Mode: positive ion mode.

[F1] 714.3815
136.0757: 266 "C8H10NO+" / 169.1347: 309 / 197.1276: 314 "C10H17N2O2+" / 360.1920: 67 / 375.1719: 83 / 518.2638: 106 / 696.3680: 108 "C35H50N7O8+ (loss of H2O)" / 697.3793: 68 / 711.4161: 117 / 714.3835: 1000 "precursor"
Annotation: Ion formula probably C35H52N7O9+. Confidence 0.57. tR 3.6 min.

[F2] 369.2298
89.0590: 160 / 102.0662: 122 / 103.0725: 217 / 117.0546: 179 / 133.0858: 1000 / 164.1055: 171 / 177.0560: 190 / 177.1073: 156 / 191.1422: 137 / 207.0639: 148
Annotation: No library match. No formula scored well. Fragments with one fitting formula: 89.0590 C4H9O2+. tR 3.2 min.

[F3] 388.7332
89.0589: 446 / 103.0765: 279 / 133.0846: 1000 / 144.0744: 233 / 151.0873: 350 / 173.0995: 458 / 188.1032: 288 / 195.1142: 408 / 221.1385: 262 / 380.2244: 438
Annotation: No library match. No formula scored well. Fragments with one fitting formula: 103.0765 C5H11O2+, 89.0589 C4H9O2+. tR 3.2 min.

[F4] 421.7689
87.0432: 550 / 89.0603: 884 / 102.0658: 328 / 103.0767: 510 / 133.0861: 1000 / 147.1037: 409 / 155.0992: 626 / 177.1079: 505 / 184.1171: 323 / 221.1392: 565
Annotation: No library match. No formula scored well. Fragments with one fitting formula: 89.0603 C4H9O2+, 87.0432 C4H7O2+. tR 3.4 min.

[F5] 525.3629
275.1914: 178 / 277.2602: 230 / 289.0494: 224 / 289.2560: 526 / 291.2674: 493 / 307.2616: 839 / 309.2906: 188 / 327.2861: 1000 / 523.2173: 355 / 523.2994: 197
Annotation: Ion formula probably C26H53O10+. A better scan would help confirm this. tR 3.3 min.

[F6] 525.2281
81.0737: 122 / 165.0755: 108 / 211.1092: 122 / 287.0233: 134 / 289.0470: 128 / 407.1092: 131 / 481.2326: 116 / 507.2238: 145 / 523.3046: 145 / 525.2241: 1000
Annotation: Ion formula probably C24H38NaO11+. A better scan would help confirm this. tR 3.1 min.

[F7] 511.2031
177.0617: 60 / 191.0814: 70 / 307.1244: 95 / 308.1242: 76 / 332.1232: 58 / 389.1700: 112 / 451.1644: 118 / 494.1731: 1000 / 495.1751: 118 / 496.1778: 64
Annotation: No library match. Tentative formulas, best first: C25H30F3N2O6+ (score 0.22, explains 92%); C23H29F2N4O7+ (score 0.15, explains 92%). Losses from the precursor: NH3 to 494.1731. tR 3.1 min.

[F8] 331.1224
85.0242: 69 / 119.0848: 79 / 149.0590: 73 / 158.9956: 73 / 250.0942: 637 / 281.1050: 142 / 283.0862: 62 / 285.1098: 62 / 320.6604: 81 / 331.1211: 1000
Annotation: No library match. No formula scored well. tR 3.4 min.

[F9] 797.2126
127.0387: 408 "C6H7O3+" / 145.0476: 185 "C6H9O4+" / 163.0587: 79 "C6H11O5+" / 187.0595: 89 "C8H11O5+" / 332.0564: 151 / 347.0741: 1000 "C17H15O8+" / 348.0784: 154 / 433.1272: 127 "C25H21O7+" / 781.4882: 129 / 794.3594: 81
Annotation: Ion C35H41O21+, likely [M+H]+ of C35H40O21; structure open. Confidence 0.84. tR 3.3 min.

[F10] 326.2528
80.0497: 143 / 89.0602: 133 "C4H9O2+" / 102.0687: 119 / 103.0754: 126 "C5H11O2+" / 115.0743: 406 "C6H11O2+" / 117.0906: 1000 "C6H13O2+" / 175.1303: 355 / 289.1982: 126 / 290.2027: 229 / 309.2276: 778 "C15H33O6+ (loss of NH3)"
Annotation: Tentatively PPG (5), CC(O)COC(C)COC(C)COC(C)COC(C)CO or a related isomer (C15H32O6, [M+NH4]+). Confidence 0.58. tR 3.0 min.
Chance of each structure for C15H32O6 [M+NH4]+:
- PPG (5), CC(O)COC(C)COC(C)COC(C)COC(C)CO: 43%
- OCCCOCCCOCCCOCCCOCCCO: 4%
- other: 53%

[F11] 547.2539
147.1191: 337 / 149.0948: 297 "C10H13O+" / 207.1171: 250 "C16H15+" / 357.2059: 228 "C22H29O4+" / 405.2072: 344 / 423.2166: 413 "C26H31O5+" / 451.2105: 441 "C27H31O6+ (loss of C2H8O4)" / 469.2189: 1000 "C27H33O7+ (loss of C2H6O3)" / 470.2275: 288 / 487.2315: 259 "C27H35O8+ (loss of C2H4O2)"
Annotation: Ion formula probably C29H39O10+. Confidence 0.83. tR 3.7 min.

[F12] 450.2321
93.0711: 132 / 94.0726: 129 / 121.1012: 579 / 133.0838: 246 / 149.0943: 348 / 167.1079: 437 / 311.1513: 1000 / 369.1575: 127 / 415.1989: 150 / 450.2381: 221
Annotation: The ion is C20H36NO10+. A better scan would help confirm this. tR 3.1 min.

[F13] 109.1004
81.0711: 153 "C6H9+ (loss of C2H4)" / 98.5126: 66 / 109.1009: 1000 "precursor"
Annotation: Ion formula probably C8H13+. Possibly formed in the source. Confidence 0.86. tR 3.7 min.

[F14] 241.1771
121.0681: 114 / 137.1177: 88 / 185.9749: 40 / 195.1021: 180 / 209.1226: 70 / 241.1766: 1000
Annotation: The ion is C12H26NaO3+. This ion alone may not settle the call. tR 3.7 min.

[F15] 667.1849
127.0377: 143 "C6H7O3+" / 128.0407: 37 / 145.0462: 69 / 300.0587: 69 / 346.0653: 66 / 361.0891: 1000 "C18H17O8+" / 362.0952: 348 / 363.0888: 73 "C14H19O11+" / 647.2751: 41 / 667.1812: 46 "precursor"
Annotation: Tentatively COc1cc(-c2cc(=O)c3c(O)c(OC)c(O)c(OC)c3o2)ccc1OC1OC(COC(=O)CC(C)(O)CC(=O)O)C(O)C(O)C1O or a related isomer (C30H34O17, [M+H]+). Likely class: Flavonoids. Confidence 0.52. tR 3.5 min.
Chance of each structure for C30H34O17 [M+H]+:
- COc1cc(-c2cc(=O)c3c(O)c(OC)c(OC4OC(COC(=O)CC(C)(O)CC(=O)O)C(O)C(O)C4O)c(OC)c3o2)ccc1O: 13%
- COc1cc(-c2cc(=O)c3c(O)c(OC)c(O)c(OC)c3o2)ccc1OC1OC(COC(=O)CC(C)(O)CC(=O)O)C(O)C(O)C1O: 9%
- COc1cc(-c2cc(=O)c3c(O)c(OC)c(OC4OC(COC(=O)CC(C)(O)CC(=O)O)C(O)C(O)C4O)cc3o2)cc(OC)c1O (in silico): 7%
- other: 71%

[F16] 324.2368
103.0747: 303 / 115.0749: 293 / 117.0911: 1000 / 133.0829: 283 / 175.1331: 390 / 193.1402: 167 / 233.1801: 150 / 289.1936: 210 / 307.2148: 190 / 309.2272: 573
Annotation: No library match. Tentative formulas, best first: C15H34NO6+ (score 0.26, explains 46%). tR 3.0 min.

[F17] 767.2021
127.0378: 325 "C6H7O3+" / 145.0502: 134 "C6H9O4+" / 163.0594: 62 "C6H11O5+" / 187.0625: 80 / 271.0808: 183 "C12H15O7+" / 289.0912: 88 "C12H17O8+" / 307.1042: 79 "C12H19O9+" / 317.0648: 1000 "C16H13O7+" / 318.0683: 157 / 433.1353: 67 "C18H25O12+"
Annotation: Ion C34H39O20+, likely [M+H]+ of C34H38O20; structure open. Confidence 0.85. tR 3.3 min.
Chance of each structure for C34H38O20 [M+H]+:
- COc1cc(-c2oc3cc(O)cc(O)c3c(=O)c2OC2OC(COC(=O)CC(C)(O)CC(=O)O)C(O)C(O)C2OC2OC(C)C(=O)C(O)C2O)ccc1O (in silico): 11%
- other: 89%

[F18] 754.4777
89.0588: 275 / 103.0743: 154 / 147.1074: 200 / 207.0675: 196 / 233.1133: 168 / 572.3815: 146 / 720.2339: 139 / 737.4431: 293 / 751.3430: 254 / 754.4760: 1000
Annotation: Ion formula probably C33H72NO17+. A better scan would help confirm this. tR 3.2 min.

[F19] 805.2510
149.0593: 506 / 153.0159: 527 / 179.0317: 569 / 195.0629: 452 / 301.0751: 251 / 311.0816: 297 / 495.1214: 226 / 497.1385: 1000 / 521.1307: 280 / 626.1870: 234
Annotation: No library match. No formula scored well. tR 3.5 min.

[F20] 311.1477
81.0324: 158 "C5H5O+" / 81.0690: 199 "C6H9+" / 93.0699: 368 "C7H9+" / 121.0996: 1000 "C9H13+" / 127.0357: 199 / 149.0940: 625 "C10H13O+" / 167.1068: 186 "C10H15O2+" / 183.1044: 186 / 293.1330: 375 / 311.1467: 402 "precursor"
Annotation: Ion formula probably C16H23O6+. A better scan would help confirm this. Confidence 0.85. tR 3.1 min.

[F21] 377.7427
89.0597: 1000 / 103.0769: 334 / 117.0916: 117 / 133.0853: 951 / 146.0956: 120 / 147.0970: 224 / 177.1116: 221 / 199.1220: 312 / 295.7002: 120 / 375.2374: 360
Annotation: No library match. No formula scored well. Fragments with one fitting formula: 89.0597 C4H9O2+. tR 3.2 min.

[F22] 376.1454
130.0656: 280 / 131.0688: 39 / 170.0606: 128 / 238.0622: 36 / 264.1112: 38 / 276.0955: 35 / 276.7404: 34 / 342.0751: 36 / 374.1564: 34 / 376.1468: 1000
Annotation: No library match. No formula scored well. Fragments with one fitting formula: 130.0656 C9H8N+. tR 3.9 min.

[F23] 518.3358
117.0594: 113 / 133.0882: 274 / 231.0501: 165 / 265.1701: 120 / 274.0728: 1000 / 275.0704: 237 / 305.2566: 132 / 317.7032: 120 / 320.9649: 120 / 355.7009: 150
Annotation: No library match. No formula scored well. tR 3.7 min.

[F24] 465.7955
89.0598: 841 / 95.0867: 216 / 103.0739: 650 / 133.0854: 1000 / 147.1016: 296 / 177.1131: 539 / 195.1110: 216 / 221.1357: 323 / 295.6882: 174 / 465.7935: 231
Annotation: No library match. No formula scored well. Fragments with one fitting formula: 95.0867 C7H11+, 89.0598 C4H9O2+. tR 3.6 min.

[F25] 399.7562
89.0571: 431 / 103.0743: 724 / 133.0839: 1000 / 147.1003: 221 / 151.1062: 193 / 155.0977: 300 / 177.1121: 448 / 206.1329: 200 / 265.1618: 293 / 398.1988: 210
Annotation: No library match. No formula scored well. Fragments with one fitting formula: 151.1062 C5H15N2O3+. tR 3.3 min.

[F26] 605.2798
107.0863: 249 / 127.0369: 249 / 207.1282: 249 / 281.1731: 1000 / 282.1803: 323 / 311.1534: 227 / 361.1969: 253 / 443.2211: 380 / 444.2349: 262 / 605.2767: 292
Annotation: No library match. No formula scored well. Losses from the precursor: C12H20O10 to 281.1731. Fragments with one fitting formula: 107.0863 C8H11+. tR 3.4 min.

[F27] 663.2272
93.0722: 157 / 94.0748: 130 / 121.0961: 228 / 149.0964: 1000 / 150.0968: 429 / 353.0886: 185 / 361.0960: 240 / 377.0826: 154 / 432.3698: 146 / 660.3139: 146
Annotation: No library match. No formula scored well. tR 3.7 min.

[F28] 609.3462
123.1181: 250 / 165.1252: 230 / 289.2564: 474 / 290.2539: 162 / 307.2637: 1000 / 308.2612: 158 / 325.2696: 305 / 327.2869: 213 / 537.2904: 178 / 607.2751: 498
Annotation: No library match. No formula scored well. tR 3.5 min.

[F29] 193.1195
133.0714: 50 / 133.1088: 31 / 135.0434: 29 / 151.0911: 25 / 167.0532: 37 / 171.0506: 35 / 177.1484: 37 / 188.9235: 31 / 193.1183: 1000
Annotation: The ion is C10H18NaO2+. This ion alone may not settle the call. tR 3.2 min.

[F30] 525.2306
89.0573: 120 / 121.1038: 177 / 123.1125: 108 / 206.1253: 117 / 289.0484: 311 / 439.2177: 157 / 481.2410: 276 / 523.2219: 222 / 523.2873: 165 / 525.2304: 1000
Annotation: Ion formula probably C24H38NaO11+. This spectrum alone may not be enough to confirm it. tR 3.4 min.

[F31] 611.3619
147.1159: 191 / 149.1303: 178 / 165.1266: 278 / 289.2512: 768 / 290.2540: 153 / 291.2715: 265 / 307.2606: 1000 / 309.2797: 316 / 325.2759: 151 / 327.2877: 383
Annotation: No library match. No formula scored well. tR 3.4 min.

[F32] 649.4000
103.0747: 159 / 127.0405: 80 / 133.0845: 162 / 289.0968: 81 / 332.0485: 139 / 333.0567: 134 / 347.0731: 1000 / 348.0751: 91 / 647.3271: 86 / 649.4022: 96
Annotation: Ion formula probably C29H61O15+. This ion alone may not settle the call. tR 3.0 min.

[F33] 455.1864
121.0980: 77 / 133.0912: 63 / 151.1142: 88 / 189.1152: 68 / 191.1420: 101 "C13H19O+" / 207.1367: 93 / 369.1524: 525 / 370.1567: 105 / 371.1436: 80 / 455.1877: 1000 "precursor"
Annotation: Ion C20H32NaO10+, likely [M+Na]+ of C20H32O10; structure open. A better scan would help confirm this. Confidence 0.75. tR 3.1 min.

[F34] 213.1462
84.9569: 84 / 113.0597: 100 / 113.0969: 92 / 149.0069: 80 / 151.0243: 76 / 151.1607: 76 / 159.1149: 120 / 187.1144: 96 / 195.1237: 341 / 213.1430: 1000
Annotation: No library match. No formula scored well. Losses from the precursor: 3 H2O to 159.1149. tR 3.8 min.

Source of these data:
Sample origin: Citrus sinensis
Instrument: maXis 4G
Extract: ethanol (100%)
Material: leaf
Data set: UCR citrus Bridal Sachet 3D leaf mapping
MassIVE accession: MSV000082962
